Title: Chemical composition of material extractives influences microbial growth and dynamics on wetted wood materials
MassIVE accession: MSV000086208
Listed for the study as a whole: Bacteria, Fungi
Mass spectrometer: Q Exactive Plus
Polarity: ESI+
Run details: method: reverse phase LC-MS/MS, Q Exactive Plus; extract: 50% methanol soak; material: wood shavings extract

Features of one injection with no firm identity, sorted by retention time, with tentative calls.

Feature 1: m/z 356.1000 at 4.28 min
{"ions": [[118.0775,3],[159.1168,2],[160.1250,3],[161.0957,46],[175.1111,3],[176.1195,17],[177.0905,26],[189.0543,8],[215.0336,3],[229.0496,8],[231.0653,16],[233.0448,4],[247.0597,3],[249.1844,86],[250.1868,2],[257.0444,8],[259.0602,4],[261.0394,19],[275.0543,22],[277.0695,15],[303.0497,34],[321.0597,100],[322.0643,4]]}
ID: Ion formula probably C15H19ClN3O5+.

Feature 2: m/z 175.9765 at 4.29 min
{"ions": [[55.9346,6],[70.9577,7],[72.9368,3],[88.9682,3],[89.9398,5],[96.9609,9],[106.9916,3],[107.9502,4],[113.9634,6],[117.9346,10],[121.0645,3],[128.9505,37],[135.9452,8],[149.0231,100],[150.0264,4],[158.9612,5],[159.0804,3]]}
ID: Reads as inorganic or metal-containing ion.

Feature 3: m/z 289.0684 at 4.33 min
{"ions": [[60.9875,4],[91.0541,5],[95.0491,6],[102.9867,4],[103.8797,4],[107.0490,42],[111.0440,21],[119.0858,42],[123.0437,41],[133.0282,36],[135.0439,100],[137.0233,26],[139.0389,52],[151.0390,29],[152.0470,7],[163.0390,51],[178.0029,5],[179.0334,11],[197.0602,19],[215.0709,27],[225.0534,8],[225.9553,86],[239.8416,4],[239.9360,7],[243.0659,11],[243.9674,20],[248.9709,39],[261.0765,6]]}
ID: Fragments with one fitting formula: 139.0389 C7H7O3+, 123.0437 C7H7O2+, 119.0858 C9H11+, 111.0440 C6H7O2+, 107.0490 C7H7O+, 95.0491 C6H7O+.

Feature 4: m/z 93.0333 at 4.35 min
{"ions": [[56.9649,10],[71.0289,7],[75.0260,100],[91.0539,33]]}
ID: Ion formula C6H5O+; adduct and structure open. Another ion of the same compound would help confirm this.

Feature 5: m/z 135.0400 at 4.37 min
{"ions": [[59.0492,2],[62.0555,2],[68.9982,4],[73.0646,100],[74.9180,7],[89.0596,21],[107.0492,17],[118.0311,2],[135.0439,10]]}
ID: Unassigned.

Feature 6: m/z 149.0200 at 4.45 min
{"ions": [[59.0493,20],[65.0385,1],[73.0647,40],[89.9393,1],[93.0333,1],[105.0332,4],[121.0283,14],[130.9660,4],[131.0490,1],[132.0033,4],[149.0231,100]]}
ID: Not annotated.

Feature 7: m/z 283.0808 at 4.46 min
{"ions": [[81.0332,5,"C5H5O+"],[89.9159,5],[99.1005,5],[121.0283,100,"C7H5O2+ (C6H10O5 lost)"],[123.0439,10,"C7H7O2+ (C6H8O5 lost)"],[129.1351,5],[135.0438,11,"C8H7O2+ (C5H8O5 lost)"],[137.0231,47,"C7H5O3+ (C6H10O4 lost)"],[139.0390,31,"C7H7O3+ (C6H8O4 lost)"],[160.9913,5],[163.0390,6,"C9H7O3+ (C4H8O4 lost)"],[170.0566,8],[192.9822,10],[205.8847,5],[210.9912,39],[229.0016,20],[256.8873,6]]}
ID: Ion formula probably C13H15O7+.

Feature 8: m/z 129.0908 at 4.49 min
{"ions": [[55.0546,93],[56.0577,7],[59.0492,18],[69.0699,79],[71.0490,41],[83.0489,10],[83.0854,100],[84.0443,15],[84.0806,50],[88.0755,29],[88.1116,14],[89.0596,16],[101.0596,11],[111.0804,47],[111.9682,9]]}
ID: Precursor loses H2O to 111.0804, C2H4 to 101.0596, CH2O2 to 83.0854, C2H4O2 to 69.0699. Fragments with one fitting formula: 111.0804 C7H11O+, 101.0596 C5H9O2+, 89.0596 C4H9O2+, 88.0755 C4H10NO+, 84.0806 C5H10N+, 84.0443 C4H6NO+, 83.0854 C6H11+, 83.0489 C5H7O+, 71.0490 C4H7O+, 69.0699 C5H9+, 59.0492 C3H7O+, 55.0546 C4H7+. Often a marker: 89.0596 (polyethylene glycol unit), 84.0806 (lysine or pipecolate immonium), 84.0443 (glutamate or glutamine fragment); isomers are possible.

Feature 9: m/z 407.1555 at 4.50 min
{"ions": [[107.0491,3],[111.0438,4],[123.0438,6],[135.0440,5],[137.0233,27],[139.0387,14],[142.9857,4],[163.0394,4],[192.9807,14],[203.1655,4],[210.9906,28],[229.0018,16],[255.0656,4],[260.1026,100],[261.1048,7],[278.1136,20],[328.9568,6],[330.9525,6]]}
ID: Precursor loses C5H7NO3 to 278.1136. Fragments with one fitting formula: 139.0387 C7H7O3+, 123.0438 C7H7O2+.

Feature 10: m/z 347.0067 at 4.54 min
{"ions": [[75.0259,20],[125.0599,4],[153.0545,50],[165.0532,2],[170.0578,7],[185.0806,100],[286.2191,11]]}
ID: Fragments with one fitting formula: 153.0545 C8H9O3+. Formula candidates: C10H13ClN2NaO6S+ (75% of fragment height).

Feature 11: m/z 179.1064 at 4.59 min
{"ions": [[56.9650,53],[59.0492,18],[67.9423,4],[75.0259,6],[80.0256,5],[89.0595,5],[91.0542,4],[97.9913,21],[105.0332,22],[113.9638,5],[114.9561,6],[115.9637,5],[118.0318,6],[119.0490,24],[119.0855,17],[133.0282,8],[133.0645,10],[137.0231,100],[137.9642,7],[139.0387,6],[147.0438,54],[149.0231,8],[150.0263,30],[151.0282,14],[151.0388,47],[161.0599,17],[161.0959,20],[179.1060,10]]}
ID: Ion C11H15O2+, likely [M+H]+ of C11H14O2; structure open. Much of the strong signal is not assigned to this ion.

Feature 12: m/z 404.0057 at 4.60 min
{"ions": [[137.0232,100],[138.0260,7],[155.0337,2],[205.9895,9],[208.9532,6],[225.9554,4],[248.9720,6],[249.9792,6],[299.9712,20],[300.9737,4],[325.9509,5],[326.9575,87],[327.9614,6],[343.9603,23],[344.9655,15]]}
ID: Reads as inorganic or metal-containing ion.

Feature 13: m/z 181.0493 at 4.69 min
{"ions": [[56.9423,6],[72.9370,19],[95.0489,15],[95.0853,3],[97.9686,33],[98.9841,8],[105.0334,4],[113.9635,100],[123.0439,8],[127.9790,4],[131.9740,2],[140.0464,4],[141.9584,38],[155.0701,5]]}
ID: Ion formula probably C9H9O4+. A better scan would help confirm this. Much of the strong signal is not assigned to this ion.

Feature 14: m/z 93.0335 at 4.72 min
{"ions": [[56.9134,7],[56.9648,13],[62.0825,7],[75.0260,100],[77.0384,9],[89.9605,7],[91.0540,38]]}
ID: Ion formula C6H5O+; adduct and structure open. Another ion of the same compound would help confirm this.

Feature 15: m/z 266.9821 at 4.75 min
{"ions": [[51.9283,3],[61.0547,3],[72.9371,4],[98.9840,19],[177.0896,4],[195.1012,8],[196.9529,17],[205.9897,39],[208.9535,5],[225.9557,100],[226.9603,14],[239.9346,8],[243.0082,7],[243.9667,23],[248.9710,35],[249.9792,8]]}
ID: Reads as inorganic or metal-containing ion.

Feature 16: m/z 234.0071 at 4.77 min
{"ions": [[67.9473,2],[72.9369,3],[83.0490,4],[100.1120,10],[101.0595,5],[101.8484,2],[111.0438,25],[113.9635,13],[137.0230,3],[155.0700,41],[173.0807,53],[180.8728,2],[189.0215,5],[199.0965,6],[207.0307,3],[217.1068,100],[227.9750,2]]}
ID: Fragments with one fitting formula: 111.0438 C6H7O2+.

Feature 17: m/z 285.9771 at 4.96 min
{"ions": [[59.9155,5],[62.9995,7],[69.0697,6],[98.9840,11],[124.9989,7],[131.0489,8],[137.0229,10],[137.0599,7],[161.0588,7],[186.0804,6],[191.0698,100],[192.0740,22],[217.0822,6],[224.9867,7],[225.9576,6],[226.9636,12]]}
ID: Fragments with one fitting formula: 69.0697 C5H9+.

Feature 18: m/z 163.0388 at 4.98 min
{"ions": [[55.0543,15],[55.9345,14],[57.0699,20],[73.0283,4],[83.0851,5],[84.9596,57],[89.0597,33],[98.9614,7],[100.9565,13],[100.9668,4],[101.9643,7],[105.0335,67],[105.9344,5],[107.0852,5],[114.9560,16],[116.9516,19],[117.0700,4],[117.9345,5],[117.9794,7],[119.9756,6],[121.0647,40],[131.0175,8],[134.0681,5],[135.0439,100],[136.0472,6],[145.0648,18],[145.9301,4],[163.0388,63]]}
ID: Ion formula C9H7O3+; adduct and structure open.

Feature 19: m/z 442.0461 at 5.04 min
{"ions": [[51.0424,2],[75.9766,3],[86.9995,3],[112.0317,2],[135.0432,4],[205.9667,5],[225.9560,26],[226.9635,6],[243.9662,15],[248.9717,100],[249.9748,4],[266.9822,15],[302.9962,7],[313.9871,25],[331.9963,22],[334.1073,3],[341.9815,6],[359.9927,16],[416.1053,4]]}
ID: Reads as inorganic or metal-containing ion.
